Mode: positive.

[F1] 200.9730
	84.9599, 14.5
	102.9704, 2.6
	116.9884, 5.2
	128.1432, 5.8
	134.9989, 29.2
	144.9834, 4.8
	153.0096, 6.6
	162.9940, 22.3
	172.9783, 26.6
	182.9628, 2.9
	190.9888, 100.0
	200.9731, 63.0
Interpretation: Probably not a sample metabolite as such: calcium adduct ion, CaC8H3NO3+. Confidence 0.93. Eluted at 34 s.

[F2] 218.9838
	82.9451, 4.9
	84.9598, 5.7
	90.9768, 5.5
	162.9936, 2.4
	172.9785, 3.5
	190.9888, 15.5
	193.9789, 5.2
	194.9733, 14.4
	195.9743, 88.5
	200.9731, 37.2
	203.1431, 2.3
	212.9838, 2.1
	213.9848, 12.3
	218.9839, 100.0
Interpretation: Likely inorganic or metal-containing ion. Confidence 0.80. Eluted at 35 s.

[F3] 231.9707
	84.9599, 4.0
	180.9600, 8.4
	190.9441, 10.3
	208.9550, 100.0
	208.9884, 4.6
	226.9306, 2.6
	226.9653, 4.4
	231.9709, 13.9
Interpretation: Likely inorganic or metal-containing ion. Confidence 0.80. Eluted at 34 s.

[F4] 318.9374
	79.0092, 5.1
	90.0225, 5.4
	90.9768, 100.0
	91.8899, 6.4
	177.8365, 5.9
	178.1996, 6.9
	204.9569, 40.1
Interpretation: Likely inorganic or metal-containing ion. A better scan would help confirm this. Confidence 0.78. Eluted at 37 s.

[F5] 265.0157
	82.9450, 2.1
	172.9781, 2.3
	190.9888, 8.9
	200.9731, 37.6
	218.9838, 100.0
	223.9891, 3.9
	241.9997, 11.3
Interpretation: Likely metal adduct ion. Confidence 0.66. Eluted at 35 s.

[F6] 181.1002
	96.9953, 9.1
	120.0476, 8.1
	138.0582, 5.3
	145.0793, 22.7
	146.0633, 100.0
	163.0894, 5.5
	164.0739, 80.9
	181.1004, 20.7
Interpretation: Ion C6H17N2O2S+, likely [M+H]+ of C6H16N2O2S; structure open. Confidence 0.77. Eluted at 34 s.
Peak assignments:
- 120.0476 C4H10NOS+ loss of C2H7NO
- 138.0582 C4H12NO2S+ loss of C2H5N
- 145.0793 C6H13N2S+ loss of 2 H2O
- 146.0633 C6H12NOS+ loss of H2O + NH3
- 163.0894 C6H15N2OS+ loss of H2O
- 164.0739 C6H14NO2S+ loss of NH3
- 181.1004 C6H17N2O2S+ precursor

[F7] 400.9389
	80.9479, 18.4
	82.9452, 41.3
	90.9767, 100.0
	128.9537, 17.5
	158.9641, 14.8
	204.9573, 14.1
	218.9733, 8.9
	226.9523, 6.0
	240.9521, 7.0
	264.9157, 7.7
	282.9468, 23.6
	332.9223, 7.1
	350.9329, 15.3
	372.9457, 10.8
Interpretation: Likely inorganic or metal-containing ion. Confidence 0.80. Eluted at 36 s.

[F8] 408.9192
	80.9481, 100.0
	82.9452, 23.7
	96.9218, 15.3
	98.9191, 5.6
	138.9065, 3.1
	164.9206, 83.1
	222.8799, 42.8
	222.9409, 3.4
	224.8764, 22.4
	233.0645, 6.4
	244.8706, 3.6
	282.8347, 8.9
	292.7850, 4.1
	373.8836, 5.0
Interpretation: Likely inorganic or metal-containing ion. Confidence 0.80. Eluted at 38 s.

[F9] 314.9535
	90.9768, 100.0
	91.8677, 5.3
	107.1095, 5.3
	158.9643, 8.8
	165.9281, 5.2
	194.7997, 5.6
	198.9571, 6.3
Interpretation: Likely inorganic or metal-containing ion. Confidence 0.65. Eluted at 36 s.

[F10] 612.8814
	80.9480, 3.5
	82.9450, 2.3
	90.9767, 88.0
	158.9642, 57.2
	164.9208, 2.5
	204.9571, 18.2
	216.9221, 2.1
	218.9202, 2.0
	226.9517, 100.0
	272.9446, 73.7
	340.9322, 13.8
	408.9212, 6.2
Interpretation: Likely inorganic or metal-containing ion. Confidence 0.80. Eluted at 38 s.

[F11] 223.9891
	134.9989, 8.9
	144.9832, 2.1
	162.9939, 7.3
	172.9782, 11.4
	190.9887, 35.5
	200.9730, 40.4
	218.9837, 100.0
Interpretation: Likely metal adduct ion. Confidence 0.58. Eluted at 34 s.

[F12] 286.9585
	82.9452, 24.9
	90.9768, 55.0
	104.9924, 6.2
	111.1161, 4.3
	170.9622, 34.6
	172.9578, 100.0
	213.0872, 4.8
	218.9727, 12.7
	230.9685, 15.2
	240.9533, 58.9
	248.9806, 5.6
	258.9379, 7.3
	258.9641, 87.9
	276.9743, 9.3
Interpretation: Likely inorganic or metal-containing ion. Confidence 0.80. Eluted at 35 s.

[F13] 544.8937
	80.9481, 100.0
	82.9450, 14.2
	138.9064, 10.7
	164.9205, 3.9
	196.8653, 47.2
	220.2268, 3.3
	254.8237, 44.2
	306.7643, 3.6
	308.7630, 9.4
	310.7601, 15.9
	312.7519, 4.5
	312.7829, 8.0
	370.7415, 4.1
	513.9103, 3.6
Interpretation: Likely inorganic or metal-containing ion. Confidence 0.80. Eluted at 38 s.

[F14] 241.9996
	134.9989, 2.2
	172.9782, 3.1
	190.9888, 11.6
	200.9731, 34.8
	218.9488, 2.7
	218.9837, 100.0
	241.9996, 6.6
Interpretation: Likely inorganic or metal-containing ion. Confidence 0.80. Eluted at 35 s.

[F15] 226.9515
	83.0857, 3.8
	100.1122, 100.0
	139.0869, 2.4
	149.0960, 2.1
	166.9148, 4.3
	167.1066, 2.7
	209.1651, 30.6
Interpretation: Likely inorganic or metal-containing ion. A better scan would help confirm this. Confidence 0.78. Eluted at 39 s.

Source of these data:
Source given for the study: Ocean Environmental Samples
Mass spectrometer: Q Exactive
Study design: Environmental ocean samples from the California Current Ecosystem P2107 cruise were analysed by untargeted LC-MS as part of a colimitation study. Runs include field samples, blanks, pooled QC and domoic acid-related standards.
Sample: method: Q Exactive
Data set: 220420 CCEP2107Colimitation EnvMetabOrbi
